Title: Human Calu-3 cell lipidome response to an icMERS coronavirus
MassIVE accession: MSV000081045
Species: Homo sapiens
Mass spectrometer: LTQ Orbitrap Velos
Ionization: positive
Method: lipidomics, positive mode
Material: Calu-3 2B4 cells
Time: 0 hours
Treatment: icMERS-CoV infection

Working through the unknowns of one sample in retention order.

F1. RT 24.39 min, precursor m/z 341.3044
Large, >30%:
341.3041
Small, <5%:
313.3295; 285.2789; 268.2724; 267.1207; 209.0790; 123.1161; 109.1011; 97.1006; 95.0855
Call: Ion formula probably C21H41O3+.

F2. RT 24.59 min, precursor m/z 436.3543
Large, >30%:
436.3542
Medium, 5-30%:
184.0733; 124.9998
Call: Ion C23H51NO4P+, likely [M+H]+ of C23H50NO4P; structure open.
Assigned peaks: 124.9998 = C2H6O4P+ | 184.0733 = C5H15NO4P+ | 436.3542 = C23H51NO4P+ (precursor)
Possible structures (probability): 2-[hydroxy(octadecoxy)phosphoryl]oxyethyl-trimethylazanium, CCCCCCCCCCCCCCCCCCOP(=O)([O-])OCC[N+](C)(C)C as [M+H]+, p=0.48 | CCCCCCCCCCCCCCCCC(C)OP(=O)(O)OCC[N+](C)(C)C as [M+H]+, p=0.05 | other, p=0.47

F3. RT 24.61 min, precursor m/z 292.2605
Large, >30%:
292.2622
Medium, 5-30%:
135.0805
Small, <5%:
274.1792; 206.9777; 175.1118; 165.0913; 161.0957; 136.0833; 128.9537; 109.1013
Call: Ion formula probably C17H35NNaO+. This ion alone may not settle the call.

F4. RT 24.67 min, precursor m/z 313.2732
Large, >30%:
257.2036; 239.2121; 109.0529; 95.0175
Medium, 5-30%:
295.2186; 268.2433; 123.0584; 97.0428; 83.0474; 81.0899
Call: The ion is C19H37O3+. A better scan would help confirm this. Much of the strong signal is not assigned to this ion.

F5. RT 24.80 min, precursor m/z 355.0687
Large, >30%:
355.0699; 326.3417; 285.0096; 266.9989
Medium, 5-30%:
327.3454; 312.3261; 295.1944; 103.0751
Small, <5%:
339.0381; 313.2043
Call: Reads as siloxane background ion.

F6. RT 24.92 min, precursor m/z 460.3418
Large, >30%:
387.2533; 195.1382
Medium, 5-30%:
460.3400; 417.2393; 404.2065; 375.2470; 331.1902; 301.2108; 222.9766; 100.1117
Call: Formula candidates: C28H46NO4+ (score 0.88, explains 50%). Assuming C28H46NO4+: assigned ions: 387.2533 C24H35O4+, 331.1902 C20H27O4+, 195.1382 C12H19O2+, 100.1117 C6H14N+.

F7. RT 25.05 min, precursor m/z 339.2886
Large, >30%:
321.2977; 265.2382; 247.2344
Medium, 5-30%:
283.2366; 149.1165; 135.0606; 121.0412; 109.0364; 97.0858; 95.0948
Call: The ion is C21H39O3+. A better scan would help confirm this. Much of the strong signal is not assigned to this ion.

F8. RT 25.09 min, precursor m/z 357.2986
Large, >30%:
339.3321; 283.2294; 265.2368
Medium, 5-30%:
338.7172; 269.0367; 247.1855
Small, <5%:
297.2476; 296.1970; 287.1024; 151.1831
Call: Ion formula probably C21H41O4+. A better scan would help confirm this.

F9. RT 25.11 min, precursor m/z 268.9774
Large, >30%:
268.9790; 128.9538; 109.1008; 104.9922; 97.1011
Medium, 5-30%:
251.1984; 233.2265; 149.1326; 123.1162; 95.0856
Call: No annotation.

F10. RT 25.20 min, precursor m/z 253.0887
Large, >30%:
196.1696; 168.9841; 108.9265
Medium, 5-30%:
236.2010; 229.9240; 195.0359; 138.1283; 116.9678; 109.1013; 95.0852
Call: By mass alone: 109.1013 C8H13+, 95.0852 C7H11+.

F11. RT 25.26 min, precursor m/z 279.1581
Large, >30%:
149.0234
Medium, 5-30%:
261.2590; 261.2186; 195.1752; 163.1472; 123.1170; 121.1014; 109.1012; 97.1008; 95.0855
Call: Ion C16H23O4+, likely [M+H]+ of C16H22O4; structure open. Class: Benzene and substituted derivatives.
Assigned peaks: 95.0855 = C7H11+ | 97.1008 = C7H13+ | 109.1012 = C8H13+ | 121.1014 = C9H13+ | 123.1170 = C9H15+ | 149.0234 = C8H5O3+ | 163.1472 = C12H19+ | 195.1752 = C13H23O+ (C3O3 lost)

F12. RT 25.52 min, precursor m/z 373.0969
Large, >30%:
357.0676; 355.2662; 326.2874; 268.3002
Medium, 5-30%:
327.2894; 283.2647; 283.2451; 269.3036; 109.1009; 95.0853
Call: By mass alone: 109.1009 C8H13+, 95.0853 C7H11+.

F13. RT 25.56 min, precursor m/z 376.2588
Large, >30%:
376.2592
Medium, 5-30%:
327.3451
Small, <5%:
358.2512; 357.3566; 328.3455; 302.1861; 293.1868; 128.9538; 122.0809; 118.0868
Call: By mass alone: 122.0809 C4H12NO3+, 118.0868 C5H12NO2+.

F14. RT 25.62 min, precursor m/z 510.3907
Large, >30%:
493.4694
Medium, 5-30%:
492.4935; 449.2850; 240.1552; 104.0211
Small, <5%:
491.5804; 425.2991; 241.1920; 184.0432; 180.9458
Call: The ion is C26H57NO6P+. A better scan would help confirm this. Much of the strong signal is not assigned to this ion.

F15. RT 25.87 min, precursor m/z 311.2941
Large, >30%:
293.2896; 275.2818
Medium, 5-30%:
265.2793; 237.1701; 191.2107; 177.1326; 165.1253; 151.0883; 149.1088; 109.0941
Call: Ion C20H39O2+, likely [M+H]+ of C20H38O2; structure open. Much of the strong signal is not assigned to this ion.
